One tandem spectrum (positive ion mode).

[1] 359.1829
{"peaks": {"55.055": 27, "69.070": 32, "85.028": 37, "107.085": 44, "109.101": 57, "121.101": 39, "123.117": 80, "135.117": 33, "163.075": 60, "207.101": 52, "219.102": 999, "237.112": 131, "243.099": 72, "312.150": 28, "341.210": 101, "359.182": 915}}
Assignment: Tentative composition C19H28NaO5+. A better scan would help confirm this. tR 4.8 min.
Assigned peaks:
  107.085 C8H11+
  109.101 C8H13+
  123.117 C9H15+
  163.075 C10H11O2+ loss of C9H17NaO3
  207.101 C12H15O3+ loss of C7H13NaO2
  219.102 C13H15O3+ loss of C6H13NaO2
  237.112 C13H17O4+ loss of C6H11NaO
  243.099 C13H16NaO3+ loss of C6H12O2
  359.182 C19H28NaO5+ precursor

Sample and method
Sample origin: Homo sapiens
Mass spectrometer: Q Exactive
Study design: Swab samples from skin, nasal cavity, saliva and stool of a single patient with a Staphylococcus aureus device infection were profiled by untargeted metabolomics during bacteriophage therapy added to antibiotics. The design follows the patient over time to see whether metabolite profiles change during therapy.
Time: day 19
Treatment: bacteriophage therapy with antibiotics
Material: skin swab
Method: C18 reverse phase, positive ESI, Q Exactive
Clinical group: Staphylococcus aureus device infection
Extract: ethanol-water (1:1)
Project: Bacteriophage
